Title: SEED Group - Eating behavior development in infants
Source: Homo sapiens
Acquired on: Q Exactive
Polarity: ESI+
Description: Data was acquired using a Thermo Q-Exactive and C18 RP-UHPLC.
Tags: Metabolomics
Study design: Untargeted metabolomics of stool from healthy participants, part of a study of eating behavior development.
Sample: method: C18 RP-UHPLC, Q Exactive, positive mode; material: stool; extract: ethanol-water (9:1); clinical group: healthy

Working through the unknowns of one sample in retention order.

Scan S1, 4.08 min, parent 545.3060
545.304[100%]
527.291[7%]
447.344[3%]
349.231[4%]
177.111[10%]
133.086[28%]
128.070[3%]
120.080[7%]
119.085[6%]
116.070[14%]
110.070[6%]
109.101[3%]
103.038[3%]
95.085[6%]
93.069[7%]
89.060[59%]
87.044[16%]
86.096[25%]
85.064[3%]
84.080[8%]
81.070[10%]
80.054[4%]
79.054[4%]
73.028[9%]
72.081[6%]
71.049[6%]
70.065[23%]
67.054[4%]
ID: Tentative composition C22H41N8O8+. This spectrum alone may not be enough to confirm it.
Fragment ions: 545.304 precursor | 527.291 C22H39N8O7+ (loss of H2O) | 349.231 C12H29N8O4+ (loss of C10H12O4) | 128.070 C6H10NO2+ | 120.080 C8H10N+ | 119.085 C9H11+ | 116.070 C5H10NO2+ | 110.070 C5H8N3+ | 109.101 C8H13+ | 103.038 C4H7O3+ | 95.085 C7H11+ | 93.069 C7H9+ | 89.060 C4H9O2+ | 87.044 C4H7O2+ | 86.096 C5H12N+ | 85.064 C5H9O+ | 84.080 C5H10N+ | 81.070 C6H9+ | 79.054 C6H7+ | 73.028 C3H5O2+ | 72.081 C4H10N+ | 71.049 C4H7O+ | 70.065 C4H8N+ | 67.054 C5H7+

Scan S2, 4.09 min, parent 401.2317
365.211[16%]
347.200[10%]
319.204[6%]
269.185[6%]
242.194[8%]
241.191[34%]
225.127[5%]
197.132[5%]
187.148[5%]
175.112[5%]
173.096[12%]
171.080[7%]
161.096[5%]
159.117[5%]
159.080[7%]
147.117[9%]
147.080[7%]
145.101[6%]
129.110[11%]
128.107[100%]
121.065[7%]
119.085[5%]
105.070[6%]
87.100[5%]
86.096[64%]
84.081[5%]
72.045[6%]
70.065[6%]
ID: Losses from the precursor: 2 H2O to 365.211, 3 H2O to 347.200. Low-mass fragments fit 147.117 C11H15+, 145.101 C11H13+, 119.085 C9H11+, 105.070 C8H9+, 86.096 C5H12N+, 72.045 C3H6NO+, 70.065 C4H8N+. Often a marker: 86.096 (leucine or isoleucine immonium); isomers are possible.

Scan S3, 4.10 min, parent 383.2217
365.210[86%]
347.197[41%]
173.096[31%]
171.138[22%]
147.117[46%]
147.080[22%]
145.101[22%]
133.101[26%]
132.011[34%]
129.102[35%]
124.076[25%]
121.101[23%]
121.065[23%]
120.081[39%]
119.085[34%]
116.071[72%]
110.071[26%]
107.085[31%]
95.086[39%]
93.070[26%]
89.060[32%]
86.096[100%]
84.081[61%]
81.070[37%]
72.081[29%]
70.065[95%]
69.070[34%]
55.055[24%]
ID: Losses from the precursor: H2O to 365.210. Low-mass fragments fit 171.138 C10H19O2+, 147.117 C11H15+, 145.101 C11H13+, 129.102 C6H13N2O+, 124.076 C7H10NO+, 121.101 C9H13+, 121.065 C8H9O+, 120.081 C8H10N+, 119.085 C9H11+, 116.071 C5H10NO2+, 110.071 C5H8N3+, 107.085 C8H11+, 95.086 C7H11+, 93.070 C7H9+, 89.060 C4H9O2+, 86.096 C5H12N+, 84.081 C5H10N+, 81.070 C6H9+, 72.081 C4H10N+, 70.065 C4H8N+, 69.070 C5H9+, 55.055 C4H7+. Often a marker: 120.081 (phenylalanine immonium), 110.071 (histidine immonium), 89.060 (polyethylene glycol unit); isomers are possible. Formula candidates: C17H31N6O2S+ (95% of fragment height).

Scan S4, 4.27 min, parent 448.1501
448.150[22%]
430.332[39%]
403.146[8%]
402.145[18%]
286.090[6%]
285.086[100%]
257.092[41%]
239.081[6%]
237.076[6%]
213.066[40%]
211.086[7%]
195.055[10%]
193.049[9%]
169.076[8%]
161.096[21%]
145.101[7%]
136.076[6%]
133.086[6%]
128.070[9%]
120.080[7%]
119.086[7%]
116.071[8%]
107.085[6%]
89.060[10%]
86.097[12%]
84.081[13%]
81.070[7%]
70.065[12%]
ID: Losses from the precursor: CH2O2 to 402.145. Formula candidates: C24H22N3O6+ (89% of fragment height). If right, neutral C24H21N3O6, [M+H]+. Under C24H22N3O6+: main product ions: 402.145 C23H20N3O4+, 285.086 C15H13N2O4+, 257.092 C14H13N2O3+, 239.081 C14H11N2O2+, 237.076 C12H13O5+, 213.066 C12H9N2O2+, 211.086 C13H11N2O+, 195.055 C12H7N2O+, 193.049 C10H9O4+, 169.076 C11H9N2+, 161.096 C11H13O+, 145.101 C11H13+, 136.076 C8H10NO+, 128.070 C6H10NO2+, 120.080 C8H10N+, 119.086 C9H11+, 116.071 C5H10NO2+, 107.085 C8H11+, 86.097 C5H12N+, 84.081 C5H10N+, 81.070 C6H9+, 70.065 C4H8N+.

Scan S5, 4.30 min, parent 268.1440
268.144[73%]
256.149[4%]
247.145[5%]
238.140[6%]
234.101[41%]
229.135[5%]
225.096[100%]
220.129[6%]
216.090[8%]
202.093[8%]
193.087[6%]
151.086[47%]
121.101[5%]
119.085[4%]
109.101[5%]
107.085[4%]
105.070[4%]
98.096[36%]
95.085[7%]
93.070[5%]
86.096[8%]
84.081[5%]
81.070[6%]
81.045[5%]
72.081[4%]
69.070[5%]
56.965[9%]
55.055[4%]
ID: Low-mass fragments fit 109.101 C8H13+, 98.096 C6H12N+, 95.085 C7H11+, 86.096 C5H12N+, 81.070 C6H9+, 69.070 C5H9+.

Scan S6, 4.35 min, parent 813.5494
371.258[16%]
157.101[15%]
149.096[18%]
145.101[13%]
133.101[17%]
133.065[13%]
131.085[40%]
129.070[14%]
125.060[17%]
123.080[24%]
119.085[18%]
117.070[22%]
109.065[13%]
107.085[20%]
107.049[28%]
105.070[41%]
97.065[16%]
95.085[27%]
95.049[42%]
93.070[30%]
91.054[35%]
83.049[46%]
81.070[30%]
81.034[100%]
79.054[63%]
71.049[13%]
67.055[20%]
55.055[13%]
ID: The ion is C48H77O10+. This scan alone may not settle the call.
Structure candidates for C24H38O5 [2M+H]+, most likely first: 3-alpha-7-beta-12-keto, CC(CCC(=O)O)C1CCC2C3C(O)CC4CC(O)CCC4(C)C3CC(=O)C12C (0.30) | 3alpha,12beta-Dihydroxy-11-oxo-5beta-cholan-24-oic Acid, CC(CCC(=O)O)C1CCC2C3CCC4CC(O)CCC4(C)C3C(=O)C(O)C12C (0.04) | something else (0.66)
Fragment ions: 371.258 C24H35O3+ | 157.101 C12H13+ | 149.096 C10H13O+ | 145.101 C11H13+ | 133.065 C9H9O+ | 131.085 C10H11+ | 129.070 C10H9+ | 125.060 C7H9O2+ | 123.080 C8H11O+ | 119.085 C9H11+ | 117.070 C9H9+ | 109.065 C7H9O+ | 107.085 C8H11+ | 107.049 C7H7O+ | 105.070 C8H9+ | 97.065 C6H9O+ | 95.085 C7H11+ | 95.049 C6H7O+ | 93.070 C7H9+ | 91.054 C7H7+ | 83.049 C5H7O+ | 81.070 C6H9+ | 81.034 C5H5O+ | 79.054 C6H7+ | 71.049 C4H7O+ | 67.055 C5H7+ | 55.055 C4H7+

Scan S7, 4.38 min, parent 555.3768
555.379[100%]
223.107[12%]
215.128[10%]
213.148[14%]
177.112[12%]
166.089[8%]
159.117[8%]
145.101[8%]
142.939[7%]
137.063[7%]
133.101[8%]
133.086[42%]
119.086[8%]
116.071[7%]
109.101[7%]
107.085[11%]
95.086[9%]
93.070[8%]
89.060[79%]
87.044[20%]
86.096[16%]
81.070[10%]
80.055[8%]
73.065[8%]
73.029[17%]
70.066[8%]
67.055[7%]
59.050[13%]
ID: C31H52N2NaO5+; most likely C31H52N2O5 as [M+Na]+. No structure assigned. Another ion of the same compound would help confirm this.
Fragment ions: 555.379 precursor | 223.107 C11H15N2O3+ | 215.128 C11H19O4+ | 213.148 C12H21O3+ | 159.117 C12H15+ | 145.101 C11H13+ | 119.086 C9H11+ | 116.071 C5H10NO2+ | 109.101 C8H13+ | 107.085 C8H11+ | 95.086 C7H11+ | 93.070 C7H9+ | 87.044 C4H7O2+ | 86.096 C5H12N+ | 81.070 C6H9+ | 73.065 C4H9O+ | 73.029 C3H5O2+ | 70.066 C4H8N+ | 67.055 C5H7+ | 59.050 C3H7O+

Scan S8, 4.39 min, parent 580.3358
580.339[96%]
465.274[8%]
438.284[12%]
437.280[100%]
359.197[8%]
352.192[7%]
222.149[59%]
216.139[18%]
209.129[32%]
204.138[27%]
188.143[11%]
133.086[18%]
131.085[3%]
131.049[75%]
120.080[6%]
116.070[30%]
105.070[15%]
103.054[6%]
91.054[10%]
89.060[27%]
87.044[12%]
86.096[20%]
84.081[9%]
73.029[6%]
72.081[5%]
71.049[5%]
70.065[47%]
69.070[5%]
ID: Low-mass fragments fit 120.080 C8H10N+, 116.070 C5H10NO2+, 105.070 C8H9+, 103.054 C8H7+, 91.054 C7H7+, 89.060 C4H9O2+, 87.044 C4H7O2+, 86.096 C5H12N+, 84.081 C5H10N+, 73.029 C3H5O2+, 70.065 C4H8N+. Often a marker: 89.060 (polyethylene glycol unit), 86.096 (leucine or isoleucine immonium), 70.065 (proline immonium); isomers are possible.

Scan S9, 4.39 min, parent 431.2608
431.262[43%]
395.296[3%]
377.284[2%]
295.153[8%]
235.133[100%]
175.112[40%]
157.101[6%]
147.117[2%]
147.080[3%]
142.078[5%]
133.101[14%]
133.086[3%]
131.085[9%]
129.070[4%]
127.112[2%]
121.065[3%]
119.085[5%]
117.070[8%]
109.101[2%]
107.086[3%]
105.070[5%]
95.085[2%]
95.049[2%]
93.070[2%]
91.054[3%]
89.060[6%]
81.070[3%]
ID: Low-mass fragments fit 157.101 C12H13+, 131.085 C10H11+, 117.070 C9H9+, 105.070 C8H9+, 89.060 C4H9O2+. Formula candidates: C26H39O3S+ (92% of fragment height).

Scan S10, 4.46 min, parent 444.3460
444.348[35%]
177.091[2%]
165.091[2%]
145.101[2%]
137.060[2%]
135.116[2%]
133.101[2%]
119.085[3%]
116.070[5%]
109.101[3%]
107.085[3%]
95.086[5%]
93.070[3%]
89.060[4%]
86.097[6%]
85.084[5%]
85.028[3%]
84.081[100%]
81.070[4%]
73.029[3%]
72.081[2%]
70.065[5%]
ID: C28H46NO3+; most likely C28H45NO3 as [M+H]+. No structure assigned.
Fragment ions: 444.348 precursor | 116.070 C5H10NO2+ | 95.086 C7H11+ | 86.097 C5H12N+ | 84.081 C5H10N+ | 70.065 C4H8N+

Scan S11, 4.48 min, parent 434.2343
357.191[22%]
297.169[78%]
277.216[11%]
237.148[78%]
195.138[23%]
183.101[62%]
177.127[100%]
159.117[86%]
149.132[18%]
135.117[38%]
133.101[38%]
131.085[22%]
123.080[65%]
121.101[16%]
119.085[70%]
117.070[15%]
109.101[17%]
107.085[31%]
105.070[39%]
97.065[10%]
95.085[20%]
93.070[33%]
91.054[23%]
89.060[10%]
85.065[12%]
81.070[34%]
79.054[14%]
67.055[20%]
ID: Low-mass fragments fit 159.117 C12H15+, 149.132 C11H17+, 135.117 C10H15+, 131.085 C10H11+, 123.080 C8H11O+, 121.101 C9H13+, 119.085 C9H11+, 117.070 C9H9+, 109.101 C8H13+, 107.085 C8H11+, 105.070 C8H9+, 97.065 C6H9O+, 95.085 C7H11+, 93.070 C7H9+, 91.054 C7H7+, 89.060 C4H9O2+, 85.065 C5H9O+, 81.070 C6H9+, 79.054 C6H7+, 67.055 C5H7+. Often a marker: 91.054 (benzyl or tropylium); isomers are possible.

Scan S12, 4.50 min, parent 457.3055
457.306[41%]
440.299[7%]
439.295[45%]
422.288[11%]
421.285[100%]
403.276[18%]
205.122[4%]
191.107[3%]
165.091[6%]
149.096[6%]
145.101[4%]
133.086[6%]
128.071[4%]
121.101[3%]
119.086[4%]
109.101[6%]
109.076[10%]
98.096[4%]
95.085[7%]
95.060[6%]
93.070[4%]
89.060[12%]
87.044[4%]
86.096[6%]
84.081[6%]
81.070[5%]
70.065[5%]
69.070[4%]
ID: C27H41N2O4+; most likely C27H40N2O4 as [M+H]+. No structure assigned.
Fragment ions: 457.306 precursor | 439.295 C27H39N2O3+ (loss of H2O) | 421.285 C27H37N2O2+ (loss of 2 H2O) | 403.276 C27H35N2O+ (loss of 3 H2O) | 205.122 C13H17O2+ | 165.091 C10H13O2+ | 149.096 C10H13O+ | 128.071 C6H10NO2+ | 109.101 C8H13+ | 109.076 C6H9N2+ | 98.096 C6H12N+ | 95.085 C7H11+ | 95.060 C5H7N2+ | 93.070 C7H9+ | 87.044 C4H7O2+ | 86.096 C5H12N+ | 84.081 C5H10N+ | 81.070 C6H9+ | 70.065 C4H8N+

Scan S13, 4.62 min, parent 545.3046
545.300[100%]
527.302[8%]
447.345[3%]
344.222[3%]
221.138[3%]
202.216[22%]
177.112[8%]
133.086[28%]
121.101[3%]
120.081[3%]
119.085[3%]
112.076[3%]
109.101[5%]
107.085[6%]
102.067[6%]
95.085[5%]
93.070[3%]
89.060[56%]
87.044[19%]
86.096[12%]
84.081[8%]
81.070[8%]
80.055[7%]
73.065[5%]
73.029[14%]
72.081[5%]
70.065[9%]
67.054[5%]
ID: Low-mass fragments fit 121.101 C9H13+, 109.101 C8H13+, 107.085 C8H11+, 95.085 C7H11+, 93.070 C7H9+, 89.060 C4H9O2+, 87.044 C4H7O2+, 86.096 C5H12N+, 84.081 C5H10N+, 81.070 C6H9+, 73.065 C4H9O+, 73.029 C3H5O2+, 72.081 C4H10N+, 70.065 C4H8N+, 67.054 C5H7+. Often a marker: 89.060 (polyethylene glycol unit), 86.096 (leucine or isoleucine immonium), 70.065 (proline immonium); isomers are possible. Formula candidates: C26H45N2O10+ (91% of fragment height).

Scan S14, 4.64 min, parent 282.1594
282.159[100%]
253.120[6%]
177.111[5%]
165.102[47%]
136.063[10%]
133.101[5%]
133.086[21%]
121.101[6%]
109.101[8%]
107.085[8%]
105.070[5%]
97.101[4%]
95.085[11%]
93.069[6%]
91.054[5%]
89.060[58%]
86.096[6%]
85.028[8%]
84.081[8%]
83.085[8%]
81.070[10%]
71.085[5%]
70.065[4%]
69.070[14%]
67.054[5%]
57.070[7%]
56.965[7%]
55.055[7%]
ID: Low-mass fragments fit 165.102 C9H13N2O+, 121.101 C9H13+, 109.101 C8H13+, 107.085 C8H11+, 105.070 C8H9+, 97.101 C7H13+, 95.085 C7H11+, 93.069 C7H9+, 91.054 C7H7+, 89.060 C4H9O2+, 86.096 C5H12N+, 84.081 C5H10N+, 83.085 C6H11+, 81.070 C6H9+, 71.085 C5H11+, 70.065 C4H8N+, 69.070 C5H9+, 67.054 C5H7+, 57.070 C4H9+, 55.055 C4H7+. Often a marker: 89.060 (polyethylene glycol unit); isomers are possible.

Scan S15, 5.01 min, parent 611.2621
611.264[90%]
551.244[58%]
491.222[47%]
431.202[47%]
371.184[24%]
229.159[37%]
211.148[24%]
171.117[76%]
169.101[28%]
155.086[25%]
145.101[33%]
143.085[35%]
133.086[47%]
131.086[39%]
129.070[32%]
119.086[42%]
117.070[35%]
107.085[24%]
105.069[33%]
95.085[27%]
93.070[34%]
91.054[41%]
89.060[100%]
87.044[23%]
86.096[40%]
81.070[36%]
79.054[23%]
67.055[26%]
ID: Losses from the precursor: C2H4O2 to 551.244. Low-mass fragments fit 171.117 C13H15+, 169.101 C13H13+, 155.086 C12H11+, 145.101 C11H13+, 143.085 C11H11+, 131.086 C10H11+, 129.070 C10H9+, 119.086 C9H11+, 117.070 C9H9+, 107.085 C8H11+, 105.069 C8H9+, 95.085 C7H11+, 93.070 C7H9+, 91.054 C7H7+, 89.060 C4H9O2+, 87.044 C4H7O2+, 86.096 C5H12N+, 81.070 C6H9+, 79.054 C6H7+, 67.055 C5H7+. Often a marker: 91.054 (benzyl or tropylium), 89.060 (polyethylene glycol unit), 86.096 (leucine or isoleucine immonium); isomers are possible. Formula candidates: C25H43N2O15+ (100% of fragment height).

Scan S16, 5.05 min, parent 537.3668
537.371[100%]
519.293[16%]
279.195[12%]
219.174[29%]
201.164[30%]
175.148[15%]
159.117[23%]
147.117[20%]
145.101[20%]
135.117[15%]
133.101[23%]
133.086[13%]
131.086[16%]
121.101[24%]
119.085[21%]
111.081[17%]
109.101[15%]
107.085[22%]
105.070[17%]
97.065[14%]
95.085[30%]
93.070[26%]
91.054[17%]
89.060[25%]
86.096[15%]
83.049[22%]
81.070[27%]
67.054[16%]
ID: Low-mass fragments fit 159.117 C12H15+, 147.117 C11H15+, 145.101 C11H13+, 135.117 C10H15+, 131.086 C10H11+, 121.101 C9H13+, 119.085 C9H11+, 111.081 C7H11O+, 109.101 C8H13+, 107.085 C8H11+, 105.070 C8H9+, 97.065 C6H9O+, 95.085 C7H11+, 93.070 C7H9+, 91.054 C7H7+, 89.060 C4H9O2+, 86.096 C5H12N+, 83.049 C5H7O+, 81.070 C6H9+, 67.054 C5H7+. Often a marker: 91.054 (benzyl or tropylium), 89.060 (polyethylene glycol unit), 86.096 (leucine or isoleucine immonium); isomers are possible.

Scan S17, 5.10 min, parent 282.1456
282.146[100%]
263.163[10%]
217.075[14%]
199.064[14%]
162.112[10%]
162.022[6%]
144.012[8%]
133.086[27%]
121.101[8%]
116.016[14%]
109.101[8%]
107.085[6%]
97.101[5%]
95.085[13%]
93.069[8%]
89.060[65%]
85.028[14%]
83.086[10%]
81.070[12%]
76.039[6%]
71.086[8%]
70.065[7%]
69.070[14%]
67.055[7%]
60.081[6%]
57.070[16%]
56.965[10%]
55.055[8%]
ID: Low-mass fragments fit 121.101 C9H13+, 109.101 C8H13+, 107.085 C8H11+, 97.101 C7H13+, 95.085 C7H11+, 93.069 C7H9+, 89.060 C4H9O2+, 85.028 C4H5O2+, 83.086 C6H11+, 81.070 C6H9+, 76.039 C2H6NO2+, 71.086 C5H11+, 70.065 C4H8N+, 69.070 C5H9+, 67.055 C5H7+, 60.081 C3H10N+, 57.070 C4H9+, 55.055 C4H7+. Often a marker: 89.060 (polyethylene glycol unit), 85.028 (the acylcarnitine marker); isomers are possible. Formula candidates: C11H25NO5P+ (76% of fragment height).

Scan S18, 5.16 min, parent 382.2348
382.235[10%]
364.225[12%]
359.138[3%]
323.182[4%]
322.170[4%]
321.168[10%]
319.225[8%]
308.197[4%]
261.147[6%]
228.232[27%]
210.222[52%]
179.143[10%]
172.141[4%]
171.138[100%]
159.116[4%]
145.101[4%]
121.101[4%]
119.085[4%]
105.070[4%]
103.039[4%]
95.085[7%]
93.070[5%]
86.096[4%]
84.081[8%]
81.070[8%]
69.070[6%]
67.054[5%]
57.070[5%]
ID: Losses from the precursor: H2O to 364.225. Formula candidates: C17H37NO6P+ (89% of fragment height); C19H32N3O5+ (97% of fragment height). If right, neutral C17H36NO6P, [M+H]+. Under C17H37NO6P+: fragments: 364.225 C17H35NO5P+, 228.232 C14H30NO+, 210.222 C14H28N+, 179.143 C12H19O+, 171.138 C10H19O2+, 119.085 C9H11+, 95.085 C7H11+, 93.070 C7H9+, 86.096 C5H12N+, 84.081 C5H10N+, 81.070 C6H9+, 69.070 C5H9+, 67.054 C5H7+, 57.070 C4H9+.

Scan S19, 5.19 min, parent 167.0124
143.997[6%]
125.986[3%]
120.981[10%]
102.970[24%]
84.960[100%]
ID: Probably not a sample metabolite as such: calcium adduct ion, CaC5H7N2O2+.
